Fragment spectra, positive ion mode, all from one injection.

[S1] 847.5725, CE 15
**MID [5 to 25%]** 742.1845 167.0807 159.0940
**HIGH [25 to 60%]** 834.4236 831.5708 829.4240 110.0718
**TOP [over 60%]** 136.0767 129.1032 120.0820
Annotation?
Fragments with one fitting formula: 136.0767 C8H10NO+, 129.1032 C6H13N2O+, 120.0820 C8H10N+. The spectrum may be mixed. Eluted at 10.8 min.

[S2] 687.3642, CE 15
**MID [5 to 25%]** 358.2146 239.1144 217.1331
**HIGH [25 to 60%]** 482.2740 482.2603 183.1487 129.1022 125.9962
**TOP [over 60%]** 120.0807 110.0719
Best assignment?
Fragments with one fitting formula: 120.0807 C8H10N+. The spectrum may be mixed. Eluted at 10.4 min.

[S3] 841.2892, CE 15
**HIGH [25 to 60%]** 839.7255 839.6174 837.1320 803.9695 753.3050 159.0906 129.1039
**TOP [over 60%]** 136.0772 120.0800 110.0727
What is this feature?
Fragments with one fitting formula: 136.0772 C8H10NO+. The spectrum may be mixed. Eluted at 10.6 min.

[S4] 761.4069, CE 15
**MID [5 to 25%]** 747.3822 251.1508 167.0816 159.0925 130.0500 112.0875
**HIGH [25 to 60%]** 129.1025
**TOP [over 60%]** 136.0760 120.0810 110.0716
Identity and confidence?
Fragments with one fitting formula: 130.0500 C5H8NO3+, 120.0810 C8H10N+. The spectrum may be mixed. Eluted at 10.3 min.

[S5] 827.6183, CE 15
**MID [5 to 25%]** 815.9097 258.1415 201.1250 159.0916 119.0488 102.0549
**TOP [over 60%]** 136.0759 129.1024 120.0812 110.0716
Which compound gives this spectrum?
Fragments with one fitting formula: 159.0916 C10H11N2+, 120.0812 C8H10N+, 102.0549 C4H8NO2+. The spectrum may be mixed. Eluted at 10.7 min.

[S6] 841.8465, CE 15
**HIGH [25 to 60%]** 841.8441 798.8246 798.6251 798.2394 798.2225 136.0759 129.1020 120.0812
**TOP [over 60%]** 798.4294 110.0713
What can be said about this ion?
Fragments with one fitting formula: 120.0812 C8H10N+. The spectrum may be mixed. Eluted at 10.3 min.

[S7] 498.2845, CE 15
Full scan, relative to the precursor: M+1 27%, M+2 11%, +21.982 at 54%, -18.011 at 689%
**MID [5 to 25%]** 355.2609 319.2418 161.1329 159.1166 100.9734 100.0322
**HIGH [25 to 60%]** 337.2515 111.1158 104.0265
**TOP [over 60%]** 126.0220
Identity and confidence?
Tentative composition C26H44NO6S+. Likely class: Steroids and steroid derivatives. Eluted at 10.6 min.
Assigned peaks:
  337.2515 = C24H33O+ (C2H11NO5S lost)
  319.2418 = C24H31+ (C2H13NO6S lost)
  161.1329 = C12H17+
  159.1166 = C12H15+
  126.0220 = C2H8NO3S+
  104.0265 = C7H4O+•

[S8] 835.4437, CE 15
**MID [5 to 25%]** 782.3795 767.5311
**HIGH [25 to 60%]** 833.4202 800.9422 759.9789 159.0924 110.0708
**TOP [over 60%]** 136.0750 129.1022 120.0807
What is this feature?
Fragments with one fitting formula: 120.0807 C8H10N+. The spectrum may be mixed. Eluted at 10.7 min.

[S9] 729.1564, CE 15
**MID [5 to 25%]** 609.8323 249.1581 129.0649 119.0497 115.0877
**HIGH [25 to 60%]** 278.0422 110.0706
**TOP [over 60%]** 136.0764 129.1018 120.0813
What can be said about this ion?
Fragments with one fitting formula: 120.0813 C8H10N+, 115.0877 C5H11N2O+. The spectrum may be mixed. Eluted at 10.7 min.

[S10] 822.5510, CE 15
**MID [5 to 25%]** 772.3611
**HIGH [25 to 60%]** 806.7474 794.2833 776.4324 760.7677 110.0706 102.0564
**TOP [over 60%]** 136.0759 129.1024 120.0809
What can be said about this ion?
Fragments with one fitting formula: 120.0809 C8H10N+. The spectrum may be mixed. Eluted at 10.8 min.

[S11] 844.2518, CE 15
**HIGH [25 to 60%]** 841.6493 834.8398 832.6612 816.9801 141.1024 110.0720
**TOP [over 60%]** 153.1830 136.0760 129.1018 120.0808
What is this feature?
Fragments with one fitting formula: 120.0808 C8H10N+. The spectrum may be mixed. Eluted at 10.8 min.

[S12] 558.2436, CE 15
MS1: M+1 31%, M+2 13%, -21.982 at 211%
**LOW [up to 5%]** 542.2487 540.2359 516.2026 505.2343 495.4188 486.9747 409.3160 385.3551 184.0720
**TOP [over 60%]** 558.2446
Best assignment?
Precursor loses H2O to 540.2359, C3H6 to 516.2026. Eluted at 10.7 min.

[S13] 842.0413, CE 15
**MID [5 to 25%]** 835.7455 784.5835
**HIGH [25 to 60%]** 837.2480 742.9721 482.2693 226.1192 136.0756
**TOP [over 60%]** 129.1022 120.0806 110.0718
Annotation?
Fragments with one fitting formula: 120.0806 C8H10N+. The spectrum may be mixed. Eluted at 10.4 min.

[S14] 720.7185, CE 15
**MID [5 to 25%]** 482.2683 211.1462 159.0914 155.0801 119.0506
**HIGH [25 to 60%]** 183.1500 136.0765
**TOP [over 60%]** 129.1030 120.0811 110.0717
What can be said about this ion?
Fragments with one fitting formula: 136.0765 C8H10NO+, 120.0811 C8H10N+. The spectrum may be mixed. Eluted at 10.4 min.

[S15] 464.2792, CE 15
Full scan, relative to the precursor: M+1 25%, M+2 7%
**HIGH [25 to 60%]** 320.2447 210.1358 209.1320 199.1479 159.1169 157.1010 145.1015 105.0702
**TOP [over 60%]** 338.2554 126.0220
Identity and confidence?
Tentatively Taurodeoxycholic acid, CC(CCC(=O)NCCS(=O)(=O)O)C1CCC2C3CCC4CC(O)CCC4(C)C3CC(O)C12C (C26H45NO6S, [M+H-2H2O]+). This scan alone may not settle the call. Eluted at 10.9 min.
Possible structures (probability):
  Taurodeoxycholic acid, CC(CCC(=O)NCCS(=O)(=O)O)C1CCC2C3CCC4CC(O)CCC4(C)C3CC(O)C12C as [M+H-2H2O]+: 0.61
  CC(CCC(=O)NCCS(=O)(=O)O)C1CCC2C3CC=C4CC(O)CCC4(C)C3CCC12C as [M+H-H2O]+: 0.06
  other: 0.33
Assigned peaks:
  209.1320 = C16H17+
  199.1479 = C15H19+
  159.1169 = C12H15+
  157.1010 = C12H13+
  145.1015 = C11H13+
  126.0220 = C2H8NO3S+
  105.0702 = C8H9+

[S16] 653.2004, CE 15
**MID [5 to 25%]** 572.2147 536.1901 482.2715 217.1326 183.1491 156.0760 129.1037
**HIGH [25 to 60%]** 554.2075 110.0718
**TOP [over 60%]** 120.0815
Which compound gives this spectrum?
Fragments with one fitting formula: 129.1037 C6H13N2O+, 120.0815 C8H10N+. The spectrum may be mixed. Eluted at 10.4 min.

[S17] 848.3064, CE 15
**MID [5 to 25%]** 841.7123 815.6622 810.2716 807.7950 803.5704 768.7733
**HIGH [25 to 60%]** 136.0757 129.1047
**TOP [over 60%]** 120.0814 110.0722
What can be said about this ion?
Fragments with one fitting formula: 120.0814 C8H10N+. The spectrum may be mixed. Eluted at 10.5 min.

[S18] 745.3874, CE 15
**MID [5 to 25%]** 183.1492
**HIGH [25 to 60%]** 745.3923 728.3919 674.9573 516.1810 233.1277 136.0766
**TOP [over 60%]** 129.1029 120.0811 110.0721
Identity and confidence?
Fragments with one fitting formula: 136.0766 C8H10NO+, 120.0811 C8H10N+. The spectrum may be mixed. Eluted at 10.4 min.

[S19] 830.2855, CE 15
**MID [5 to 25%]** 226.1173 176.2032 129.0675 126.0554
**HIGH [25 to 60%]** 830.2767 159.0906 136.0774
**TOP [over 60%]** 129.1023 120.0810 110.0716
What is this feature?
Fragments with one fitting formula: 120.0810 C8H10N+. The spectrum may be mixed. Eluted at 10.6 min.

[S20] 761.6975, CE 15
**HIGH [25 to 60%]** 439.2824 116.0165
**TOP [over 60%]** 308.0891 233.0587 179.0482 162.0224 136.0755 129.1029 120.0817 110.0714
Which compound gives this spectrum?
Fragments with one fitting formula: 120.0817 C8H10N+. The spectrum may be mixed. Eluted at 10.7 min.

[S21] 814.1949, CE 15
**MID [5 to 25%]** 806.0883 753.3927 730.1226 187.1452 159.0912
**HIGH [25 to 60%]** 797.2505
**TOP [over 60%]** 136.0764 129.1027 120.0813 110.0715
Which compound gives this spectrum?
Fragments with one fitting formula: 120.0813 C8H10N+. The spectrum may be mixed. Eluted at 10.8 min.

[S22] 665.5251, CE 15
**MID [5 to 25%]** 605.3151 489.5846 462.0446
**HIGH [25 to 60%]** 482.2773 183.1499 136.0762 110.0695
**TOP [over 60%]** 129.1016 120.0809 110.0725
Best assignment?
Fragments with one fitting formula: 120.0809 C8H10N+. The spectrum may be mixed. Eluted at 10.4 min.

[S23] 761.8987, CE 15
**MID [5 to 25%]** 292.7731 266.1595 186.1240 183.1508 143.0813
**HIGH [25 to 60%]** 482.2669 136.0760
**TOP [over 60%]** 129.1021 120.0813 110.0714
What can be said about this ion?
Fragments with one fitting formula: 143.0813 C6H11N2O2+, 120.0813 C8H10N+. The spectrum may be mixed. Eluted at 10.4 min.

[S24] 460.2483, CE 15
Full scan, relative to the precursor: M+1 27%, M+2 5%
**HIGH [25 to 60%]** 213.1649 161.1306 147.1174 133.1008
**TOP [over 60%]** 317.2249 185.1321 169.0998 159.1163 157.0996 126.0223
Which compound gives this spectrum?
Tentative composition C26H38NO4S+. This ion alone may not settle the call. Eluted at 10.7 min.
Assigned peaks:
  213.1649 = C16H21+
  185.1321 = C14H17+
  159.1163 = C12H15+
  147.1174 = C11H15+
  133.1008 = C10H13+
  126.0223 = C2H8NO3S+

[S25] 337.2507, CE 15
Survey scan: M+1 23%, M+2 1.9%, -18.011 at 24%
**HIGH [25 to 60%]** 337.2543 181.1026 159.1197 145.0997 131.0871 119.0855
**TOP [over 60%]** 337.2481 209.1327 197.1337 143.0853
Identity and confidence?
Tentative composition C24H33O+. This scan alone may not settle the call. Eluted at 10.5 min.
Assigned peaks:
  337.2543 = C24H33O+ precursor
  209.1327 = C16H17+ (C8H16O lost)
  197.1337 = C15H17+ (C9H16O lost)
  181.1026 = C14H13+ (C10H20O lost)
  143.0853 = C11H11+ (C13H22O lost)
  119.0855 = C9H11+

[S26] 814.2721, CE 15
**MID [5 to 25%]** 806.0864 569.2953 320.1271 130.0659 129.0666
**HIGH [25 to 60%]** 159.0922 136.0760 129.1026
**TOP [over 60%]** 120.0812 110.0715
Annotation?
Fragments with one fitting formula: 130.0659 C9H8N+, 120.0812 C8H10N+. The spectrum may be mixed. Eluted at 10.4 min.

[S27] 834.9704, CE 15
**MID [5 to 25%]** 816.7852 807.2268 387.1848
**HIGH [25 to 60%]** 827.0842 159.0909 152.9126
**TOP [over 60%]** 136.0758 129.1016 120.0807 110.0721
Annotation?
Fragments with one fitting formula: 120.0807 C8H10N+. The spectrum may be mixed. Eluted at 10.6 min.

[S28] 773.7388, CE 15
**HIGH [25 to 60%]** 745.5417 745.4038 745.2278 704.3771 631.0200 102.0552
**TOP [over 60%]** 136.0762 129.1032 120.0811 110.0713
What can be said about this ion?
Fragments with one fitting formula: 129.1032 C6H13N2O+, 120.0811 C8H10N+, 102.0552 C4H8NO2+. The spectrum may be mixed. Eluted at 10.5 min.

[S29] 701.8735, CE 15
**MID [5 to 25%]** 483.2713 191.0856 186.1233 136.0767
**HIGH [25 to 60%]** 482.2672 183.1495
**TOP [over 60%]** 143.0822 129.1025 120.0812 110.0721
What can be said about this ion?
Fragments with one fitting formula: 136.0767 C8H10NO+, 120.0812 C8H10N+. The spectrum may be mixed. Eluted at 10.3 min.

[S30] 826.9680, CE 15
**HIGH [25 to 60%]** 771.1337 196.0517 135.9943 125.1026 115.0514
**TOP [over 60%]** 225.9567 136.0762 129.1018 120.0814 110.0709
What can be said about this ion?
Fragments with one fitting formula: 120.0814 C8H10N+. The spectrum may be mixed. Eluted at 10.8 min.

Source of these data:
Acquired on: Waters SYNAPT G2-S
